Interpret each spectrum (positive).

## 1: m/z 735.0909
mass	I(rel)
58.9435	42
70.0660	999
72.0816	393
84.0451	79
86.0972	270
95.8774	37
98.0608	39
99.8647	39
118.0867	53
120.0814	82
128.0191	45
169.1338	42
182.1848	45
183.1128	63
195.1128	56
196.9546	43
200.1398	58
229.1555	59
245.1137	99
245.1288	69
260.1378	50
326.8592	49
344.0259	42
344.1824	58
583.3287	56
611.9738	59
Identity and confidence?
Low-mass fragments fit 120.0814 C8H10N+, 118.0867 C5H12NO2+, 86.0972 C5H12N+, 84.0451 C4H6NO+. Commonly read as 86.0972 (leucine or isoleucine immonium), though other structures fit. Formula: undetermined. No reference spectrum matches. RT 12.6 min.

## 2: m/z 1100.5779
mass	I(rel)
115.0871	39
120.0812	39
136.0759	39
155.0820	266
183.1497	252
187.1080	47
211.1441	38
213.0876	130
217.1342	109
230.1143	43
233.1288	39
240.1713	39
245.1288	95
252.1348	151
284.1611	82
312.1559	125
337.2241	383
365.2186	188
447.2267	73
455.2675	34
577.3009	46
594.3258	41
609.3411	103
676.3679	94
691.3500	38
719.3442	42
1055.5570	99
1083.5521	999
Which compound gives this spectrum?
[M+H]+ of C55H77N11O13; a weak lead is CCC(C)C(NC(=O)C1CCCN1C(=O)CNC(=O)C1CCCN1C(=O)C(Cc1ccccc1)NC(=O)C1CCCN1C(=O)C(Cc1ccc(O)cc1)NC(=O)C(N)C(C)C)C(=O)N1CCCC1C(=O)NC(CC(N)=O)C(=O)O or something close to it. Class: Carboxylic acids and derivatives. A better scan would help confirm this. RT 12.7 min.
Ranked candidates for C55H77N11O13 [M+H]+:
CCC(C)C(NC(=O)C1CCCN1C(=O)CNC(=O)C1CCCN1C(=O)C(Cc1ccccc1)NC(=O)C1CCCN1C(=O)C(Cc1ccc(O)cc1)NC(=O)C(N)C(C)C)C(=O)N1CCCC1C(=O)NC(CC(N)=O)C(=O)O (0.28)
none of these (0.72)
Annotated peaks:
m/z 1083.5521 C55H75N10O13+ loss of NH3
m/z 1055.5570 C54H75N10O12+ loss of CH3NO
m/z 365.2186 C17H33O8+
m/z 312.1559 C14H22N3O5+
m/z 284.1611 C13H22N3O4+
m/z 252.1348 C12H18N3O3+
m/z 245.1288 C14H17N2O2+
m/z 230.1143 C9H16N3O4+
m/z 217.1342 C13H17N2O+
m/z 213.0876 C9H13N2O4+
m/z 187.1080 C8H15N2O3+
m/z 183.1497 C10H19N2O+
m/z 155.0820 C7H11N2O2+

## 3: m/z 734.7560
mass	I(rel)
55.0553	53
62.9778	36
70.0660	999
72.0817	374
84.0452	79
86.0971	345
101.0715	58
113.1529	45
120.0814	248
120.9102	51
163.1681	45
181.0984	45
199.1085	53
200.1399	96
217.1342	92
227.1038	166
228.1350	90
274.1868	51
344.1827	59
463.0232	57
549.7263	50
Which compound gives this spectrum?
Low-mass fragments fit 120.0814 C8H10N+, 101.0715 C4H9N2O+, 86.0971 C5H12N+. Commonly read as 120.0814 (phenylalanine immonium), 86.0971 (leucine or isoleucine immonium), though other structures fit. Formula: undetermined. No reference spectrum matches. RT 12.7 min.

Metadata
Organism or sample type: Pseudomonas frederiksbergensis
MS platform: Q Exactive
Preparation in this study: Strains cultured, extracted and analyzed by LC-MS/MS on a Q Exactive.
Strain: OS210
Dataset: Tiny Earth JGI strains Batch 1
